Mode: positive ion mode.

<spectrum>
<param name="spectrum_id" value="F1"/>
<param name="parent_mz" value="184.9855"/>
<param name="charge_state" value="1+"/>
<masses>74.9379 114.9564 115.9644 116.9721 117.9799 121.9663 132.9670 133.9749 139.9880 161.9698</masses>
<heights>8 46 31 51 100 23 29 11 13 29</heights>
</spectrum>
Likely inorganic or metal-containing ion. RT = 6.8 min

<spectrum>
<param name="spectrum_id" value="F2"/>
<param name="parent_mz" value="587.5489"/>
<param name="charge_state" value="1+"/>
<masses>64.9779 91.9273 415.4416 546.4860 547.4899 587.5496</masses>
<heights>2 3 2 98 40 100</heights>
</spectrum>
Composition C36H72N2NaO2+; not identified further. This ion alone may not settle the call. Much of the strong signal is not assigned to this ion. RT = 6.7 min

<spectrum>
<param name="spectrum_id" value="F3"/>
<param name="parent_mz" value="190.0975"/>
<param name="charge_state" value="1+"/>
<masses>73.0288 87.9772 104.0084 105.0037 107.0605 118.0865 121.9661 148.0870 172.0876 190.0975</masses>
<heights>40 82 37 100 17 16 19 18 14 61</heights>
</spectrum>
Best ion formula, uncertain: C10H12N3O+. Much of the strong signal is not assigned to this ion. RT = 6.7 min

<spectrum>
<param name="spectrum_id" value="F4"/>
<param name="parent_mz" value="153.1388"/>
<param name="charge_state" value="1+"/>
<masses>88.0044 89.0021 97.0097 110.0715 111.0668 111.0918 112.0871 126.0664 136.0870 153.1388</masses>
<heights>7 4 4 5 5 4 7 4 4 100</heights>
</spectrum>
Best ion formula, uncertain: C9H17N2+. A better scan would help confirm this. RT = 6.8 min

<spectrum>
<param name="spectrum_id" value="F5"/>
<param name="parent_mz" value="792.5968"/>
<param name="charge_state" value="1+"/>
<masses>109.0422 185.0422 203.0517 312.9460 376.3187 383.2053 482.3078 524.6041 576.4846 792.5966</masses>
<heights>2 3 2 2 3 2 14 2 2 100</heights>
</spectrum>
Ion C44H83NNaO9+, likely [M+Na]+ of C44H83NO9; structure open. Likely class: Sphingolipids. RT = 6.8 min.
Annotated peaks: 185.0422 C6H10NaO5+ | 376.3187 C22H43NNaO2+ | 482.3078 C24H45NNaO7+ | 576.4846 C32H66NO7+ | 792.5966 C44H83NNaO9+ (precursor)

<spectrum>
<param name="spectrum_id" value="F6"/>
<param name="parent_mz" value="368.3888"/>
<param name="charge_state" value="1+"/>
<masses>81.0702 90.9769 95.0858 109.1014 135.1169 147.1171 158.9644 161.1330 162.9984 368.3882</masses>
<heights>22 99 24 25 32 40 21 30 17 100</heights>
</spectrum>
Best ion formula, uncertain: C24H50NO+. This spectrum alone may not be enough to confirm it. RT = 6.7 min

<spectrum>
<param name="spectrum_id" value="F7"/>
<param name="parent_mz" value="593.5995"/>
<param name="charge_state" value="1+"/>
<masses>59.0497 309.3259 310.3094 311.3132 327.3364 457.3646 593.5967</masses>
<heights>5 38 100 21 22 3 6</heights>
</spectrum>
Likely CCCCCCCCCCCCCCCCCC(=O)NCCNC(=O)CCCCCCCCCCCCCCCCC or a close isomer (C38H76N2O2, [M+H]+). Likely class: Fatty Acyls. RT = 6.7 min.
Annotated peaks: 59.0497 C3H7O+ | 309.3259 C20H41N2+ | 310.3094 C20H40NO+ | 327.3364 C20H43N2O+ | 593.5967 C38H77N2O2+ (precursor)
Ranked candidates for C38H76N2O2 [M+H]+: CCCCCCCCCCCCCCCCCC(=O)NCCNC(=O)CCCCCCCCCCCCCCCCC (0.75) | not listed (0.25)

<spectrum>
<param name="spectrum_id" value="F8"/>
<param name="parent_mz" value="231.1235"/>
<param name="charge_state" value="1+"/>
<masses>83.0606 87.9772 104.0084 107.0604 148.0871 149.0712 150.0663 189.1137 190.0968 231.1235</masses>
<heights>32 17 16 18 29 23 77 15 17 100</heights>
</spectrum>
Ion C12H15N4O+, likely [M+H]+ of C12H14N4O; structure open. A better scan would help confirm this. RT = 6.7 min.
Annotated peaks: 83.0606 C4H7N2+ | 107.0604 C6H7N2+ | 148.0871 C8H10N3+ | 149.0712 C8H9N2O+ | 150.0663 C7H8N3O+ | 189.1137 C10H13N4+ | 190.0968 C10H12N3O+ | 231.1235 C12H15N4O+ (precursor)

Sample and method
Organism: Homo sapiens
MS platform: Q Exactive
Sample: method: C18 reverse phase, positive ESI, Q Exactive; extract: ethanol-water (9:1); time: day 4; material: feces
Tags: SEED, untargeted metabolomics, fecal
